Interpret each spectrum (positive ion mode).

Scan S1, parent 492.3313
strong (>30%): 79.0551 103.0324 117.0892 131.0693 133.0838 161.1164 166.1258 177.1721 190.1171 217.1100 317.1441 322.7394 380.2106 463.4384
Ion formula probably C28H46NO6+. Some main peaks are unassigned, so the spectrum may be mixed. Retention 457 s.

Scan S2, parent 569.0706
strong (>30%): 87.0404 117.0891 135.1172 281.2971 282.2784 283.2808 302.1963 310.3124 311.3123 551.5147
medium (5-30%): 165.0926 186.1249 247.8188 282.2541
Small ions: 135.1172 C10H15+. No formula scored well. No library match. Retention 531 s.

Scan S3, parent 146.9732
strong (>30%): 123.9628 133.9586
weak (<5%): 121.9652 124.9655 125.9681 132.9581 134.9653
Reads as inorganic or metal-containing ion. Retention 513 s.

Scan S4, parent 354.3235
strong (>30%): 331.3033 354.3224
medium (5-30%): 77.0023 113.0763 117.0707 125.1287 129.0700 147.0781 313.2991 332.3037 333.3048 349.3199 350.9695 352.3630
Small ions: 129.0700 C10H9+, 117.0707 C9H9+. No formula scored well. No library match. Retention 495 s.

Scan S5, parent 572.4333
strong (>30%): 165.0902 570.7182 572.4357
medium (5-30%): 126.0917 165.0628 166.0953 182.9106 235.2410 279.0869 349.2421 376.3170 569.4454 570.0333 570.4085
Small ions: 126.0917 C7H12NO+. No formula scored well. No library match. Retention 527 s.

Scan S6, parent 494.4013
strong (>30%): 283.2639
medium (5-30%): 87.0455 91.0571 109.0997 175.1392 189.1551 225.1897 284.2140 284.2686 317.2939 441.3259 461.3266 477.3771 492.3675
Composition C26H56NO7+; not identified further. Retention 453 s.

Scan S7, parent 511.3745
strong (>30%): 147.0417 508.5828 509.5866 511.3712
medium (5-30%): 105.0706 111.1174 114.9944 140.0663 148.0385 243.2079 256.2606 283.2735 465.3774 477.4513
Small ions: 111.1174 C8H15+, 105.0706 C8H9+. No formula scored well. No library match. Retention 576 s.

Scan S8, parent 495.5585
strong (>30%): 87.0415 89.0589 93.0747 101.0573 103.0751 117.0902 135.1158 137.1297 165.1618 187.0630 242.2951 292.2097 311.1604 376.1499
Small ions: 135.1158 C10H15+, 89.0589 C4H9O2+. Commonly read as 89.0589 (polyethylene glycol unit), though other structures fit. No formula scored well. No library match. Retention 470 s.

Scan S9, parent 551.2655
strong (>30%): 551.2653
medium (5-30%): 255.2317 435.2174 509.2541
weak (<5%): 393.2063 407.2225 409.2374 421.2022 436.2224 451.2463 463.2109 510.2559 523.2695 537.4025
Losses from the precursor: CO to 523.2695, C2H2O to 509.2541. No formula scored well. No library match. Retention 415 s.

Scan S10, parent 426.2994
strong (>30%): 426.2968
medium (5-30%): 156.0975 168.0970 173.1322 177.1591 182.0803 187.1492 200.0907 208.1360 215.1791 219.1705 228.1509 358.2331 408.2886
Losses from the precursor: H2O to 408.2886. Main product ions: 215.1791 C16H23+, 173.1322 C13H17+. Ion formula probably C27H40NO3+. Retention 489 s.

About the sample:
Organism or sample type: Homo sapiens
Mass spectrometer: maXis
Study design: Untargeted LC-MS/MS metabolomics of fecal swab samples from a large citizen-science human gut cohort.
Material: feces
Extract: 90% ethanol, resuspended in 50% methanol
Clinical group: unhealthy (not otherwise specified)
Data set: AmericanGut3K dataset
